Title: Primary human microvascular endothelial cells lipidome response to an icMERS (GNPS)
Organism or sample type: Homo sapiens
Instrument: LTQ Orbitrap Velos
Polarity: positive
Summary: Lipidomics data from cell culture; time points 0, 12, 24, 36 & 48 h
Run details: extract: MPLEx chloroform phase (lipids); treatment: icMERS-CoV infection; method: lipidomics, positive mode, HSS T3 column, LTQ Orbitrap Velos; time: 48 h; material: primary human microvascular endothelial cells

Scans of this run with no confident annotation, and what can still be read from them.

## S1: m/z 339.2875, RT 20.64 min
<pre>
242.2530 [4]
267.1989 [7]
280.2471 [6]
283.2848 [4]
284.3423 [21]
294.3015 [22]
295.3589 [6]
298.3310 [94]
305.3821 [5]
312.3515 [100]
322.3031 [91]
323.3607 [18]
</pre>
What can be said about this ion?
Ion formula C21H39O3+; adduct and structure open. This scan alone may not settle the call. Much of the strong signal is not assigned to this ion.

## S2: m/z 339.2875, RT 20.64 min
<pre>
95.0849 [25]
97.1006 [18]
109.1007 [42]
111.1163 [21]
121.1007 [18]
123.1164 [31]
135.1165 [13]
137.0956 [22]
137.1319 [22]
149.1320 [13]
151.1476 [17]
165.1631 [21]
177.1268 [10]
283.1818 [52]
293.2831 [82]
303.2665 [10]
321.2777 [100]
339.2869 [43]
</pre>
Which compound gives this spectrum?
Ion C21H39O3+, likely [M+H]+ of C21H38O3; structure open.
Assigned peaks: 95.0849 C7H11+; 97.1006 C7H13+; 109.1007 C8H13+; 111.1163 C8H15+; 121.1007 C9H13+; 123.1164 C9H15+; 135.1165 C10H15+; 137.0956 C9H13O+; 137.1319 C10H17+; 149.1320 C11H17+; 151.1476 C11H19+; 165.1631 C12H21+; 177.1268 C12H17O+; 293.2831 C20H37O+ loss of CH2O2; 303.2665 C21H35O+ loss of 2 H2O; 321.2777 C21H37O2+ loss of H2O; 339.2869 precursor

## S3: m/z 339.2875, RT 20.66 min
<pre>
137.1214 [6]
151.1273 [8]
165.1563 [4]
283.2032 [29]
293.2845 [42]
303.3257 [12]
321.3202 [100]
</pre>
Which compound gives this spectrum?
Ion formula C21H39O3+; adduct and structure open. This scan alone may not settle the call. Much of the strong signal is not assigned to this ion.

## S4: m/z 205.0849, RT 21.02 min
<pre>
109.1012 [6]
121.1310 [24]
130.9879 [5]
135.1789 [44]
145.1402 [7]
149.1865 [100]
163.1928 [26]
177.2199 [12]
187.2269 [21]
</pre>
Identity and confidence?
Ion formula C12H13O3+; adduct and structure open. This scan alone may not settle the call. Much of the strong signal is not assigned to this ion.

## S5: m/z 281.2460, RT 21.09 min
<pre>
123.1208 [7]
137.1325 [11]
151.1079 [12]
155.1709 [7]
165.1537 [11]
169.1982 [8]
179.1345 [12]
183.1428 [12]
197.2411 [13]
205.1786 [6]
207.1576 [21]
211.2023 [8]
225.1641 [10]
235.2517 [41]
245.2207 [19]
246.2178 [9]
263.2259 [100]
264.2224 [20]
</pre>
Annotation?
Ion formula C18H33O2+; adduct and structure open. This scan alone may not settle the call. Much of the strong signal is not assigned to this ion.

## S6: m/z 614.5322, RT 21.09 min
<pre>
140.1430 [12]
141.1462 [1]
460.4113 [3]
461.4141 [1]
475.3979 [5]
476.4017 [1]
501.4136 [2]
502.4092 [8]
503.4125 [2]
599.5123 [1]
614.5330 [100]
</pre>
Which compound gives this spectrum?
Ranked ion formulas (unconfirmed): C36H72NO6+ 0.86. Under C36H72NO6+: fragment formulas: 502.4092 C28H56NO6+, 501.4136 C29H57O6+, 475.3979 C27H55O6+. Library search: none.

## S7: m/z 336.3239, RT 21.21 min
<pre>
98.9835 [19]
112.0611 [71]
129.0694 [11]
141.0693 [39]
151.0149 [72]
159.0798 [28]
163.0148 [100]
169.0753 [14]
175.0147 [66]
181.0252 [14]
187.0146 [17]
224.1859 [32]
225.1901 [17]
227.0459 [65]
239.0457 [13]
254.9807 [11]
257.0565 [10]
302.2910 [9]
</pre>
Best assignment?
Tentative composition C22H42NO+. This scan alone may not settle the call. Much of the strong signal is not assigned to this ion.

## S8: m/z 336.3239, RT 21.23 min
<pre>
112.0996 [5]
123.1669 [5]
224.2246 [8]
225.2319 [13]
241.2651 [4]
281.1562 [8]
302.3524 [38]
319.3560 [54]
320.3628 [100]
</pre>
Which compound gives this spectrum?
Ion formula C22H42NO+; adduct and structure open. This scan alone may not settle the call. Much of the strong signal is not assigned to this ion.

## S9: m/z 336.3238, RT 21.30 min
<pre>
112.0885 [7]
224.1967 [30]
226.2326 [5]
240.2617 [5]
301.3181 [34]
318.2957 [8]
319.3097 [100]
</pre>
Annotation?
Ion formula C22H42NO+; adduct and structure open. This scan alone may not settle the call. Much of the strong signal is not assigned to this ion.

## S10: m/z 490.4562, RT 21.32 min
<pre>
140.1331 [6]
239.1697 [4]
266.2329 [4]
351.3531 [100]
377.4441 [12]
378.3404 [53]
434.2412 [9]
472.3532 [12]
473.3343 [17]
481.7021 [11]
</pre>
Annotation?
Ion formula C28H56N7+; adduct and structure open. This scan alone may not settle the call. Much of the strong signal is not assigned to this ion.

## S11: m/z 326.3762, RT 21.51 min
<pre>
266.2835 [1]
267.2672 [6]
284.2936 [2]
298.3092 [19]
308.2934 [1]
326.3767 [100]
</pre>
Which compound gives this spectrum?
Tentative composition C22H48N+. This scan alone may not settle the call.

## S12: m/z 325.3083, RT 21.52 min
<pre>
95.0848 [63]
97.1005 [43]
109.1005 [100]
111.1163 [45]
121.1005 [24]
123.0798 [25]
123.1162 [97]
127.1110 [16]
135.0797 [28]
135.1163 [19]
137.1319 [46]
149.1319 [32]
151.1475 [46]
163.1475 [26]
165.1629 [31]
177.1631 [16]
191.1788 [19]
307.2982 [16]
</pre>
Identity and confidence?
Ion C21H41O2+, likely [M+H]+ of C21H40O2; structure open.
Assigned peaks: 95.0848 C7H11+; 97.1005 C7H13+; 109.1005 C8H13+; 111.1163 C8H15+; 121.1005 C9H13+; 123.0798 C8H11O+; 123.1162 C9H15+; 127.1110 C8H15O+; 135.1163 C10H15+; 137.1319 C10H17+; 149.1319 C11H17+; 151.1475 C11H19+; 163.1475 C12H19+; 165.1629 C12H21+; 177.1631 C13H21+; 307.2982 C21H39O+ loss of H2O

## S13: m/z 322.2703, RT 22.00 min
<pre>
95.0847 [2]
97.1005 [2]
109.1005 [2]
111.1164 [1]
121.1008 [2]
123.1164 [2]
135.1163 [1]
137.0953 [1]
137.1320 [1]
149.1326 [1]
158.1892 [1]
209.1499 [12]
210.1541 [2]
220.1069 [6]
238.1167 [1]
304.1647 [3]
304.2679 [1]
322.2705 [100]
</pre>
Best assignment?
Low-mass fragments fit 158.1892 C10H24N+, 121.1008 C9H13+, 111.1164 C8H15+, 109.1005 C8H13+, 97.1005 C7H13+, 95.0847 C7H11+. Formula: undetermined. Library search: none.

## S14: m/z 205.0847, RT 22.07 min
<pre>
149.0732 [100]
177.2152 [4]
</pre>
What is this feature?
Ion formula C12H13O3+; adduct and structure open. This scan alone may not settle the call. Much of the strong signal is not assigned to this ion.

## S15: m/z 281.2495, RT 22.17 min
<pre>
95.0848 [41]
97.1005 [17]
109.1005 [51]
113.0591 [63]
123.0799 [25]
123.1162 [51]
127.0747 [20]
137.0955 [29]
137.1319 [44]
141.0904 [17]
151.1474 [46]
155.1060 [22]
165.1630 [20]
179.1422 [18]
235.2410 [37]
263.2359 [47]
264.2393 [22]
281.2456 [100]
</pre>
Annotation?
Formula: undetermined. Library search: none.

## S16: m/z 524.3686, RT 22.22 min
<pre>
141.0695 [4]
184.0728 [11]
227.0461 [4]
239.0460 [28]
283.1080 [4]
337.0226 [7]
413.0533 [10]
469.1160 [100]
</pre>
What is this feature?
Ion formula C26H55NO7P+; adduct and structure open. Much of the strong signal is not assigned to this ion.

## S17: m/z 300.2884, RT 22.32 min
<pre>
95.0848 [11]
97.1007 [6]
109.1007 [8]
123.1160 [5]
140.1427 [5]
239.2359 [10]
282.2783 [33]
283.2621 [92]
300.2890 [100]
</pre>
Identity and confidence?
[M+H]+ of C18H37NO2; a weak lead is Palmitoylethanolamide, CCCCCCCCCCCCCCCC(=O)NCCO or something close to it.
Assigned peaks: 95.0848 C7H11+; 97.1007 C7H13+; 109.1007 C8H13+; 123.1160 C9H15+; 140.1427 C9H18N+; 239.2359 C16H31O+ loss of C2H7NO; 282.2783 C18H36NO+ loss of H2O; 283.2621 C18H35O2+ loss of NH3; 300.2890 precursor
Ranked candidates for C18H37NO2 [M+H]+: Palmitoylethanolamide, CCCCCCCCCCCCCCCC(=O)NCCO, p=0.52; 2-aminoethyl hexadecanoate, CCCCCCCCCCCCCCCC(=O)OCCN, p=0.04; none of these, p=0.44

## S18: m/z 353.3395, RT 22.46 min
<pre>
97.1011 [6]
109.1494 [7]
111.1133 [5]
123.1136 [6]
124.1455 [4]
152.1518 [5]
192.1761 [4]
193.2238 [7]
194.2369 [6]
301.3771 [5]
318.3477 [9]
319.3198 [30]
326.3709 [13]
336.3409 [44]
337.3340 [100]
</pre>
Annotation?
Tentative composition C23H45O2+. This scan alone may not settle the call. Much of the strong signal is not assigned to this ion.

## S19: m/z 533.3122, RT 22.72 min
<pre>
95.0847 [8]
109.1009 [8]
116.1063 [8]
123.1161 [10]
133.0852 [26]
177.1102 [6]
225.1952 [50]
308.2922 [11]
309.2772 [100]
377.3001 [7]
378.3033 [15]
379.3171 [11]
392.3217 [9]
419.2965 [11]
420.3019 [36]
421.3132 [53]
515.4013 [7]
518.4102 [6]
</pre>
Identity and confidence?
Low-mass fragments fit 133.0852 C6H13O3+, 123.1161 C9H15+, 109.1009 C8H13+, 95.0847 C7H11+. Formula: undetermined. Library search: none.

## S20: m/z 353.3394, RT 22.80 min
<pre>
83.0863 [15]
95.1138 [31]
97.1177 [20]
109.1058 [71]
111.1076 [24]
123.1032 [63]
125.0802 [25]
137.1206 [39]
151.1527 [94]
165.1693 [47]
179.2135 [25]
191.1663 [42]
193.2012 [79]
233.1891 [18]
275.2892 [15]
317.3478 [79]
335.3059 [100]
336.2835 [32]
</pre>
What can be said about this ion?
Ion formula C23H45O2+; adduct and structure open. This scan alone may not settle the call. Much of the strong signal is not assigned to this ion.

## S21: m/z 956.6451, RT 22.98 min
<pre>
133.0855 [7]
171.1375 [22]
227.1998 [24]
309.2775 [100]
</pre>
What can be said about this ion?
Low-mass fragments fit 171.1375 C10H19O2+, 133.0855 C6H13O3+. Formula: undetermined. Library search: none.

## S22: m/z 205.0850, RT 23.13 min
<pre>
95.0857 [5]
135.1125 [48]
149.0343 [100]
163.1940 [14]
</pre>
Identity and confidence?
Ion formula C12H13O3+; adduct and structure open. This scan alone may not settle the call. Much of the strong signal is not assigned to this ion.

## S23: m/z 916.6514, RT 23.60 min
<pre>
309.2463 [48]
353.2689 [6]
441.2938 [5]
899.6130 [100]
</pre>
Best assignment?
Tentative composition C46H94NO16+. This scan alone may not settle the call.

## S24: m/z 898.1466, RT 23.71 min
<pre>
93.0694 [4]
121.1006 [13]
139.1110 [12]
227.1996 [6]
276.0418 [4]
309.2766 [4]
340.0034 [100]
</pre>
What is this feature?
Low-mass fragments fit 139.1110 C9H15O+, 121.1006 C9H13+. Formula: undetermined. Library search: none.

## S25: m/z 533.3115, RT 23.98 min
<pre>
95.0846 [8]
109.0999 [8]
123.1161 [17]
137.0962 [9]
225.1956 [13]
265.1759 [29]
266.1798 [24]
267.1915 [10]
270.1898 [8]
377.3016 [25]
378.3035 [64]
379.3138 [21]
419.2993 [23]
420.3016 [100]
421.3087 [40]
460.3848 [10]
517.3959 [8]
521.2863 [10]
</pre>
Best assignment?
Low-mass fragments fit 137.0962 C9H13O+, 123.1161 C9H15+, 109.0999 C8H13+, 95.0846 C7H11+. Formula: undetermined. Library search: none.
